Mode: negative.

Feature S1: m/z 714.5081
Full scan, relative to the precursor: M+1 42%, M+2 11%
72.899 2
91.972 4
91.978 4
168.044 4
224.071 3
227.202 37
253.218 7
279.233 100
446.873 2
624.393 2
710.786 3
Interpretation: Likely formula C39H74NO8P ([M-H]-, ion C39H73NO8P-). Retention time: 448 s. Energy setting: 27.5.
Fragment ions: 227.202 = C14H27O2-; 253.218 = C16H29O2-; 279.233 = C18H31O2-
Ranked candidates for C39H74NO8P [M-H]-: CCCCCC=CCC=CCCCCCCCC(=O)OC(COC(=O)CCCCCCCCCCCCC)COP(=O)(O)OCCN(C)C (0.26); CCCCCC=CCC=CCCCCCCCC(=O)OCC(COP(=O)(O)OCCN(C)C)OC(=O)CCCCCCCCCCCCC (0.22); other (0.52)

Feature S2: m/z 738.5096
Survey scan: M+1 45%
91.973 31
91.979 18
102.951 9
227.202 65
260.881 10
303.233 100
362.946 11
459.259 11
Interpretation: Ion formula probably C41H73NO8P-. This ion alone may not settle the call. Retention time: 433 s. Energy setting: 27.5.
Fragment ions: 227.202 = C14H27O2-; 303.233 = C20H31O2-

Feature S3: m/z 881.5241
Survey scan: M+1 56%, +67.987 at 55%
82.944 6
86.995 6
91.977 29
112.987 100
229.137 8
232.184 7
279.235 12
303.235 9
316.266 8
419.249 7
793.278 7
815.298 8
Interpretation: Ion formula probably C47H78O13P-. This scan alone may not settle the call. Retention time: 428 s. Energy setting: 27.5.
Fragment ions: 112.987 = C4HO4-; 279.235 = C18H31O2-; 303.235 = C20H31O2-

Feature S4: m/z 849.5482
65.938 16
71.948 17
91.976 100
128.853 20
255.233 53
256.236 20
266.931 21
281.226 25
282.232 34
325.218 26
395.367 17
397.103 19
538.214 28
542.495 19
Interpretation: Likely the lipid PC 38:7 (C46H78NO8P, [M+HCOO]-). The selected precursor is its M+1 isotope peak. Retention time: 457 s. Energy setting: 27.5.

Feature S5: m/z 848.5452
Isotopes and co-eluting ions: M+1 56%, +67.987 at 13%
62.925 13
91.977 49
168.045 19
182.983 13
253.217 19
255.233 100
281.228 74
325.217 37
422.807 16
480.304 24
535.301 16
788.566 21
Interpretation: Likely the lipid PC 38:7 (C46H78NO8P, [M+HCOO]-). Retention time: 457 s. Energy setting: 27.5.
Fragment ions: 168.045 = C4H11NO4P-; 253.217 = C16H29O2-; 255.233 = C16H31O2-

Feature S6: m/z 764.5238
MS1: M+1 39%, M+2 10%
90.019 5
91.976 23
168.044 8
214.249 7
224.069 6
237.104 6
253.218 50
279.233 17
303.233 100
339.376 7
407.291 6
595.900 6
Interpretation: Likely formula C43H76NO8P ([M-H]-, ion C43H75NO8P-). Retention time: 446 s. Energy setting: 27.5.
Fragment ions: 168.044 = C4H11NO4P-; 224.069 = C7H15NO5P-; 253.218 = C16H29O2-; 279.233 = C18H31O2-; 303.233 = C20H31O2-
Ranked candidates for C43H76NO8P [M-H]-: CCCCCC=CCC=CCC=CCC=CCCCC(=O)OC(COC(=O)CCCCCCCC=CCCCCCC)COP(=O)(O)OCCN(C)C (0.30); CCC=CCC=CCC=CCC=CCCCCCCC(=O)OCC(COP(=O)(O)OCCN(C)C)OC(=O)CCCCCCCC=CCCCCCC (0.13); CCC=CCC=CCC=CCCCCCCCC(=O)OCC(COP(=O)(O)OCCN(C)C)OC(=O)CCCCCCCC=CCC=CCCCCC (0.04); other (0.53)

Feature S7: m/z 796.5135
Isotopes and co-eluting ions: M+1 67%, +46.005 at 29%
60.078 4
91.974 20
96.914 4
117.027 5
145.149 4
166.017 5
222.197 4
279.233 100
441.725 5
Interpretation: Tentatively the lipid PE 38:5;O2 (C43H76NO10P, [M-H]-). Retention time: 463 s. Energy setting: 27.5.
Fragment ions: 279.233 = C18H31O2-

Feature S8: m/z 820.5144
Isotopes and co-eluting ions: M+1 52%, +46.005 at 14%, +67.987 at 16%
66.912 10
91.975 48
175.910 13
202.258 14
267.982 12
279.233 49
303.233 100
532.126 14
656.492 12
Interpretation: Ion formula probably C43H76NNaO10P-. This ion alone may not settle the call. Retention time: 451 s. Energy setting: 27.5.

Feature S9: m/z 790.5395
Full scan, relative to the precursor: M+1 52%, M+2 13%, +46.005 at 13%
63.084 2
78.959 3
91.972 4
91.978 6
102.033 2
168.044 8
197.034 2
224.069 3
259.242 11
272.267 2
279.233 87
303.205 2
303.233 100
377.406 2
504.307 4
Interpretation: Likely formula C45H78NO8P ([M-H]-, ion C45H77NO8P-). Retention time: 463 s. Energy setting: 27.5.
Fragment ions: 168.044 = C4H11NO4P-; 259.242 = C19H31-; 279.233 = C18H31O2-; 303.233 = C20H31O2-
Ranked candidates for C45H78NO8P [M-H]-: PE-NMe2(20:4(5Z,8Z,11Z,14Z)/18:2(9Z,12Z)), CCCCCC=CCC=CCC=CCC=CCCCC(=O)OCC(COP(=O)(O)OCCN(C)C)OC(=O)CCCCCCCC=CCC=CCCCCC (0.30); PE-NMe2(18:2(9Z,12Z)/20:4(5Z,8Z,11Z,14Z)), CCCCCC=CCC=CCC=CCC=CCCCC(=O)OC(COC(=O)CCCCCCCC=CCC=CCCCCC)COP(=O)(O)OCCN(C)C (0.29); other (0.41)

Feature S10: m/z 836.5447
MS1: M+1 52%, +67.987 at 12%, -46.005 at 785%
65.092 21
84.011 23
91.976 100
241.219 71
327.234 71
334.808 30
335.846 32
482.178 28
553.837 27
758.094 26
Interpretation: Ion formula probably C46H79NO10P-. Retention time: 463 s. Energy setting: 27.5.
Fragment ions: 241.219 = C15H29O2-

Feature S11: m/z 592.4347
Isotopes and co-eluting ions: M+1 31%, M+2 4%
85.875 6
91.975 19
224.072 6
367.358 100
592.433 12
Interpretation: Ion formula probably C31H63NO7P-. Retention time: 443 s. Energy setting: 27.5.
Fragment ions: 367.358 = C24H47O2-; 592.433 = precursor
Ranked candidates for C31H64NO7P [M-H]-: CCCCCCCCCCCCCCCCCCCCCCCC(=O)OCC(O)COP(=O)(O)OCCN(C)C (0.42); other (0.58)

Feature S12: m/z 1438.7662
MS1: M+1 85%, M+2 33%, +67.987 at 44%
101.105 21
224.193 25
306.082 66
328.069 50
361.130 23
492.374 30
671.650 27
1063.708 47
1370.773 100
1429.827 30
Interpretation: [M-H+HCOONa]- of C65H117N3O27; a weak lead is CCCCCCCCCCCCCC=CC(O)C(COC1OC(CO)C(OC2OC(CO)C(OC3OC(CO)C(O)C(O)C3NC(C)=O)C(OC3(C(=O)O)CC(O)C(NC(=O)CO)C(C(O)C(O)CO)O3)C2O)C(O)C1O)NC(=O)CCCCCCCCCCCCCCC or something close to it. Class: Sphingolipids. This ion alone may not settle the call. Retention time: 428 s. Energy setting: 27.5.

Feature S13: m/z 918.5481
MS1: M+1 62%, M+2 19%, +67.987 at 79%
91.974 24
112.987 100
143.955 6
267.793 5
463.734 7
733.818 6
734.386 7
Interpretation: Ion formula probably C48H82NNaO12P-. This ion alone may not settle the call. Retention time: 457 s. Energy setting: 27.5.

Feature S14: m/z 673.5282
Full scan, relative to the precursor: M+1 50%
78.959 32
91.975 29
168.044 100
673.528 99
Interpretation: Likely formula C37H75N2O6P ([M-H]-, ion C37H74N2O6P-). Retention time: 463 s. Energy setting: 27.5.
Fragment ions: 78.959 = O3P-; 168.044 = C4H11NO4P-; 673.528 = precursor

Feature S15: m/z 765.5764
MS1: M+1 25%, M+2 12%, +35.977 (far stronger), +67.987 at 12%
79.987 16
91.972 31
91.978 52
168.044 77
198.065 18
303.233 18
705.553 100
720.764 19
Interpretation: Likely the lipid SM 34:0;O3 (C39H81N2O7P, [M+HCOO]-). Retention time: 464 s. Energy setting: 27.5.
Fragment ions: 168.044 = C4H11NO4P-; 303.233 = C20H31O2-; 705.553 = C38H78N2O7P- loss of C2H4O2

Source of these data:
MS platform: Thermo Q Exactive Orbitrap
Study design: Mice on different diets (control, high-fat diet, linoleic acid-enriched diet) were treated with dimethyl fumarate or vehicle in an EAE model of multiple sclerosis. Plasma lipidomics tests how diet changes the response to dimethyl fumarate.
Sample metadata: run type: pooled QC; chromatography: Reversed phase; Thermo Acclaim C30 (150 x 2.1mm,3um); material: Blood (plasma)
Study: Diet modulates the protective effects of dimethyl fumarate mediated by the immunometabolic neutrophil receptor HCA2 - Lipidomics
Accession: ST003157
